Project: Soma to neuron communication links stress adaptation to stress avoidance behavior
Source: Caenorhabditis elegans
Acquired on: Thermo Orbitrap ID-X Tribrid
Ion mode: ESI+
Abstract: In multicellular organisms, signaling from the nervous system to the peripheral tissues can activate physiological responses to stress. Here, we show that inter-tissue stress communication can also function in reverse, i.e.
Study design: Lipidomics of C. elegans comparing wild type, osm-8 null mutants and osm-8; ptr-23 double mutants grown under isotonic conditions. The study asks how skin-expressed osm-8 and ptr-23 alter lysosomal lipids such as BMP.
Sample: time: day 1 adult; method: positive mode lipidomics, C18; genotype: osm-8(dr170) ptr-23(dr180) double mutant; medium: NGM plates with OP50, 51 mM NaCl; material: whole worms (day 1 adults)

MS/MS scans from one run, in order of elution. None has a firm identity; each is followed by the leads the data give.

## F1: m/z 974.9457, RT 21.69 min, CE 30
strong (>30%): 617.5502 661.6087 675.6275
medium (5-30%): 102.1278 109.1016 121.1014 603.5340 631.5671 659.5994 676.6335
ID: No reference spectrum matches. No confident formula. By mass alone: 121.1014 C9H13+, 102.1278 C6H16N+. The spectrum may be mixed.

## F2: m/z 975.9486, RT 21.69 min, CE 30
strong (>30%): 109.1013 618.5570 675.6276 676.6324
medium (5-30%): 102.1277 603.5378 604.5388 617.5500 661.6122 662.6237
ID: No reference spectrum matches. No confident formula. By mass alone: 109.1013 C8H13+, 102.1277 C6H16N+. The spectrum may be mixed.

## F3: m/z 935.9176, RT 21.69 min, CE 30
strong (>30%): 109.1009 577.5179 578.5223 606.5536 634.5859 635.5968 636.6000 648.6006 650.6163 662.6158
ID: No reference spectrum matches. No confident formula. By mass alone: 109.1009 C8H13+. The spectrum may be mixed.

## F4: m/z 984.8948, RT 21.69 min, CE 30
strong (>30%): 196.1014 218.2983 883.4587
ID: Best ion formula, uncertain: C63H118NO6+. This scan alone may not settle the call. Some main peaks are unassigned, so the spectrum may be mixed.

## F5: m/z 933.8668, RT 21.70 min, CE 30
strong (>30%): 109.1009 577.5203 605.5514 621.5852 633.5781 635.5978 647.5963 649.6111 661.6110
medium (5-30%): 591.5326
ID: Composition C59H114NO6+; not identified further. What was isolated is the M+1 isotope of that ion. Confidence 0.97.

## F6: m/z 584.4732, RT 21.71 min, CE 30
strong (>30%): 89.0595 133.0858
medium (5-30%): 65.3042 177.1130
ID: Tentatively CCCCCCCCCCCCCCOCCOCCOCCOCCOCCOCCOCCOCCO or a related isomer (C30H62O9, [M+NH4]+). Class: Organooxygen compounds. Confidence 0.60.
Possible structures for C30H62O9 [M+NH4]+ (probability): 60% CCCCCCCCCCCCCCOCCOCCOCCOCCOCCOCCOCCOCCO | 40% something else

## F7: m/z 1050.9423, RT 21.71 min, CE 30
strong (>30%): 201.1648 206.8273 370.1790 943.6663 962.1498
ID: Best ion formula, uncertain: C68H124NO6+. This scan alone may not settle the call. Some main peaks are unassigned, so the spectrum may be mixed.

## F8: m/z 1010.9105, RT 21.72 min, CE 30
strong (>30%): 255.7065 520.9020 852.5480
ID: Best ion formula, uncertain: C65H120NO6+. This scan alone may not settle the call. Some main peaks are unassigned, so the spectrum may be mixed.

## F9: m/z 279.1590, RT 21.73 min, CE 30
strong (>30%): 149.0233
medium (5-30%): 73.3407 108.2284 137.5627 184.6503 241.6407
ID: Composition C16H23O4+; not identified further. Class: Benzene and substituted derivatives. This scan alone may not settle the call. Confidence 0.98.
Possible structures for C16H22O4 [M+H]+ (probability): 23% Dibutyl phthalate, CCCCOC(=O)c1ccccc1C(=O)OCCCC | 4% Diisobutyl phthalate, CC(C)COC(=O)c1ccccc1C(=O)OCC(C)C | 4% Octyl hydrogen phthalate, CCCCCCCCOC(=O)c1ccccc1C(=O)O | 69% something else

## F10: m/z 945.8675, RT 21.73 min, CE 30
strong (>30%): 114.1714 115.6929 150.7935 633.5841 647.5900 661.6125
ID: Composition C60H114NO6+; not identified further. What was isolated is the M+1 isotope of that ion. The spectrum may be mixed.

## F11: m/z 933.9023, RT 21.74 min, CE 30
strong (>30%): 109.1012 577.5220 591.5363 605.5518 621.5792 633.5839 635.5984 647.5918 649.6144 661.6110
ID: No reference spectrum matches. No confident formula. By mass alone: 109.1012 C8H13+.

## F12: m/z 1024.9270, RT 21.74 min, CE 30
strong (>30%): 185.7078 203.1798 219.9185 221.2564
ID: Best ion formula, uncertain: C66H122NO6+. This scan alone may not settle the call. Some main peaks are unassigned, so the spectrum may be mixed.

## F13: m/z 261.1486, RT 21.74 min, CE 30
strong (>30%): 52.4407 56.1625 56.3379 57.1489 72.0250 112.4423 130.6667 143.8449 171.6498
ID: Best ion formula, uncertain: C16H21O3+. Another ion of the same compound would help confirm this. Some main peaks are unassigned, so the spectrum may be mixed.

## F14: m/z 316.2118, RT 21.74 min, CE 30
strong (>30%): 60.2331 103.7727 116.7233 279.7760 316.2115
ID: Best ion formula, uncertain: C16H30NO5+. This scan alone may not settle the call. Some main peaks are unassigned, so the spectrum may be mixed.

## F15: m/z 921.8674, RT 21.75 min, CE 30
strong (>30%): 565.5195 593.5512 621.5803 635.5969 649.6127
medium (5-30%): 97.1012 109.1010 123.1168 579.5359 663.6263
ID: Best ion formula, uncertain: C58H114NO6+.
